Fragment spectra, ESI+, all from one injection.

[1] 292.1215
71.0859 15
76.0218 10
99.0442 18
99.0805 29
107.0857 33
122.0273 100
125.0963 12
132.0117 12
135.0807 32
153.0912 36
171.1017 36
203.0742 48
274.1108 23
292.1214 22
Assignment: Ion C12H22NO5S+, likely [M+H]+ of C12H21NO5S; structure open. Class: Carboxylic acids and derivatives. Confidence 0.86. tR 2.8 min.
Peak formulas, by exact mass: 71.0859: C5H11+; 76.0218: C2H6NS+; 99.0442: C5H7O2+; 99.0805: C6H11O+; 107.0857: C8H11+; 122.0273: C3H8NO2S+; 125.0963: C8H13O+; 132.0117: C4H6NO2S+; 135.0807: C9H11O+; 153.0912: C9H13O2+; 171.1017: C9H15O3+; 203.0742: C9H15O3S+ (loss of C3H7NO2); 274.1108: C12H20NO4S+ (loss of H2O); 292.1214: C12H22NO5S+ precursor

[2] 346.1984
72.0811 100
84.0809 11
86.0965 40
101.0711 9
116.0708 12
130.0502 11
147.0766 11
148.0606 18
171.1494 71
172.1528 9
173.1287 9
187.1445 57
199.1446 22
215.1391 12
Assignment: Tentatively Val-Val-Glu, CC(C)C(N)C(=O)NC(C(=O)NC(CCC(=O)O)C(=O)O)C(C)C or a related isomer (C15H27N3O6, [M+H]+). Confidence 0.51. tR 0.4 min.
Peak formulas, by exact mass: 72.0811: C4H10N+; 84.0809: C5H10N+; 86.0965: C5H12N+; 101.0711: C4H9N2O+; 116.0708: C5H10NO2+; 130.0502: C5H8NO3+; 147.0766: C5H11N2O3+; 148.0606: C5H10NO4+; 171.1494: C9H19N2O+; 173.1287: C8H17N2O2+; 187.1445: C9H19N2O2+; 199.1446: C10H19N2O2+; 215.1391: C10H19N2O3+

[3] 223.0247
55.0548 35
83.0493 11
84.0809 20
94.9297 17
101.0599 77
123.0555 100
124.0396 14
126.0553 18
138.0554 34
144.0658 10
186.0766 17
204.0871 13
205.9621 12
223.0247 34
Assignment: Fragments with one fitting formula: 144.0658 C6H10NO3+. No formula scored well. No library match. tR 0.2 min.

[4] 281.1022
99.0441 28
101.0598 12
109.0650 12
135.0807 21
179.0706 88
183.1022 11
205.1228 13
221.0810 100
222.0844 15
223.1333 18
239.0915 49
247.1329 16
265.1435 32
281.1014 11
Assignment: Ion C14H17O6+, likely [M+H]+ of C14H16O6; structure open. Confidence 0.81. tR 3.3 min.
Peak formulas, by exact mass: 99.0441: C5H7O2+; 101.0598: C5H9O2+; 109.0650: C7H9O+; 135.0807: C9H11O+; 179.0706: C10H11O3+; 183.1022: C10H15O3+ (loss of C4H2O3); 221.0810: C12H13O4+ (loss of C2H4O2); 239.0915: C12H15O5+ (loss of C2H2O); 281.1014: C14H17O6+ precursor

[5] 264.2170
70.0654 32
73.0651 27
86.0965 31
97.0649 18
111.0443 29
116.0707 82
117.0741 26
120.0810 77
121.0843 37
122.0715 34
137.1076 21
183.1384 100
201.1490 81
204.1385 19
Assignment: Tentative composition C13H30NO4+. Confidence 0.81. tR 2.3 min.
Peak formulas, by exact mass: 73.0651: C4H9O+; 97.0649: C6H9O+; 111.0443: C6H7O2+; 183.1384: C11H19O2+ (loss of C2H11NO2); 201.1490: C11H21O3+ (loss of C2H9NO)

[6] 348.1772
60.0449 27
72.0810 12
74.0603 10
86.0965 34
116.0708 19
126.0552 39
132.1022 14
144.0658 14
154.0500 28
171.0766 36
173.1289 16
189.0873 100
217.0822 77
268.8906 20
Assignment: Tentatively Ser-Glu-Ile, CCC(C)C(NC(=O)C(CCC(=O)O)NC(=O)C(N)CO)C(=O)O or a related isomer (C14H25N3O7, [M+H]+). Confidence 0.51. tR 0.9 min.
Peak formulas, by exact mass: 60.0449: C2H6NO+; 72.0810: C4H10N+; 74.0603: C3H8NO+; 86.0965: C5H12N+; 116.0708: C5H10NO2+; 126.0552: C6H8NO2+; 132.1022: C6H14NO2+; 144.0658: C6H10NO3+; 154.0500: C7H8NO3+; 171.0766: C7H11N2O3+; 173.1289: C8H17N2O2+; 189.0873: C7H13N2O4+; 217.0822: C8H13N2O5+
Structure candidates for C14H25N3O7 [M+H]+, most likely first: Ser-Glu-Leu, CC(C)CC(NC(=O)C(CCC(=O)O)NC(=O)C(N)CO)C(=O)O (24%); Ser-Glu-Ile, CCC(C)C(NC(=O)C(CCC(=O)O)NC(=O)C(N)CO)C(=O)O (7%); none of these (69%)

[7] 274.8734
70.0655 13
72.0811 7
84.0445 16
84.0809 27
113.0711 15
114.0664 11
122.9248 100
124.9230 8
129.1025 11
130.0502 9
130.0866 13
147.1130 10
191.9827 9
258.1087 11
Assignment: Fragments with one fitting formula: 72.0811 C4H10N+, 70.0655 C4H8N+. No formula scored well. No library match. tR 0.2 min.

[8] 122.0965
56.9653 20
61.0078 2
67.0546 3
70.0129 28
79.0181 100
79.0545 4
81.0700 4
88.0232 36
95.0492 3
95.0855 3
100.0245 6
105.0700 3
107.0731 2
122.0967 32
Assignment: Ion formula C8H12N+; adduct and structure open. Possibly formed in the source. Some main peaks are unassigned, so the spectrum may be mixed. tR 3.6 min.

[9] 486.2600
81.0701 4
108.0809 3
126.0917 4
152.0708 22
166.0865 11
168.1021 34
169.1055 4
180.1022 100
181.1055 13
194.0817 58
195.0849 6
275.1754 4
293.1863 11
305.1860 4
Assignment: Ion C26H36N3O6+, likely [M+H]+ of C26H35N3O6; structure open. Confidence 0.79. tR 3.7 min.
Peak formulas, by exact mass: 126.0917: C7H12NO+; 152.0708: C8H10NO2+; 166.0865: C9H12NO2+; 168.1021: C9H14NO2+; 180.1022: C10H14NO2+; 194.0817: C10H12NO3+; 275.1754: C16H23N2O2+; 293.1863: C16H25N2O3+
Structure candidates for C26H35N3O6 [M+H]+, most likely first: CCC1C(=O)NC(Cc2[nH]c(Cc3[nH]c(C=O)c(C)c3CCC(=O)O)c(CCC(=O)O)c2C)C1C (in silico) (12%); none of these (88%)

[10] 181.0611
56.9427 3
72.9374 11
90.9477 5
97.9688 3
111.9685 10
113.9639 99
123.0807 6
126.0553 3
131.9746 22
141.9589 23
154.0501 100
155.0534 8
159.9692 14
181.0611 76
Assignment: Ion C8H9N2O3+, likely [M+H]+ of C8H8N2O3; structure open. tR 2.0 min.

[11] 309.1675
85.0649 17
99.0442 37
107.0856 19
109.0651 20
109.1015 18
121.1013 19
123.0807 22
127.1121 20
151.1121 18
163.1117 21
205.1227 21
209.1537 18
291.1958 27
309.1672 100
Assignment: Ion C15H26NaO5+, likely [M+Na]+ of C15H26O5; structure open. Confidence 0.79. tR 3.8 min.
Peak formulas, by exact mass: 85.0649: C5H9O+; 99.0442: C5H7O2+; 107.0856: C8H11+; 109.0651: C7H9O+; 109.1015: C8H13+; 121.1013: C9H13+; 123.0807: C8H11O+; 127.1121: C8H15O+; 151.1121: C10H15O+; 163.1117: C11H15O+; 205.1227: C13H17O2+; 209.1537: C13H21O2+; 309.1672: C15H26NaO5+ precursor

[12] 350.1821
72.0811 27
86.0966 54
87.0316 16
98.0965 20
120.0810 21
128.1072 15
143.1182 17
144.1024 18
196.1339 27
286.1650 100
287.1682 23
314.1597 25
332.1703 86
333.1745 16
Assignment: Tentative composition C15H28NO8+. Confidence 0.83. tR 1.2 min.
Peak formulas, by exact mass: 72.0811: C4H10N+; 86.0966: C5H12N+; 98.0965: C6H12N+; 120.0810: C8H10N+; 128.1072: C7H14NO+; 144.1024: C7H14NO2+; 196.1339: C11H18NO2+; 286.1650: C14H24NO5+ (loss of CH2O2 + H2O); 314.1597: C15H24NO6+ (loss of 2 H2O); 332.1703: C15H26NO7+ (loss of H2O)

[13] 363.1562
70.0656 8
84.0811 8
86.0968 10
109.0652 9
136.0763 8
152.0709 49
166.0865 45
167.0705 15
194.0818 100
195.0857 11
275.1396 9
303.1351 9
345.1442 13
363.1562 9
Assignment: Ion C18H23N2O6+, likely [M+H]+ of C18H22N2O6; structure open. A better scan would help confirm this. Confidence 0.87. tR 2.7 min.
Peak formulas, by exact mass: 70.0656: C4H8N+; 84.0811: C5H10N+; 86.0968: C5H12N+; 109.0652: C7H9O+; 136.0763: C8H10NO+; 152.0709: C8H10NO2+; 166.0865: C9H12NO2+; 167.0705: C9H11O3+; 194.0818: C10H12NO3+; 275.1396: C15H19N2O3+ (loss of C3H4O3); 303.1351: C16H19N2O4+ (loss of C2H4O2); 345.1442: C18H21N2O5+ (loss of H2O); 363.1562: C18H23N2O6+ precursor

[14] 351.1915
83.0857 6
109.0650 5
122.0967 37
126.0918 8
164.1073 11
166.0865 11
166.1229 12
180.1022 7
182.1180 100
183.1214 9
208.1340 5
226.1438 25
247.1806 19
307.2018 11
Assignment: Tentative composition C18H27N2O5+. Another ion of the same compound would help confirm this. Confidence 0.56. tR 3.4 min.
Peak formulas, by exact mass: 83.0857: C6H11+; 109.0650: C7H9O+; 122.0967: C8H12N+; 126.0918: C7H12NO+; 164.1073: C10H14NO+; 166.0865: C9H12NO2+; 166.1229: C10H16NO+; 180.1022: C10H14NO2+; 182.1180: C10H16NO2+; 208.1340: C12H18NO2+; 226.1438: C12H20NO3+; 247.1806: C15H23N2O+; 307.2018: C17H27N2O3+ (loss of CO2)

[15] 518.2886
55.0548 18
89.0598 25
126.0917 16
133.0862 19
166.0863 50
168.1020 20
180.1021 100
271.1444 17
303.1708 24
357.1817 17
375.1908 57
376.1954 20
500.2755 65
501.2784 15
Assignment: Fragments with one fitting formula: 133.0862 C6H13O3+, 126.0917 C7H12NO+, 89.0598 C4H9O2+, 55.0548 C4H7+. Commonly read as 133.0862 (polyethylene glycol unit), 89.0598 (polyethylene glycol unit), though other structures fit. No formula scored well. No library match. tR 3.4 min.
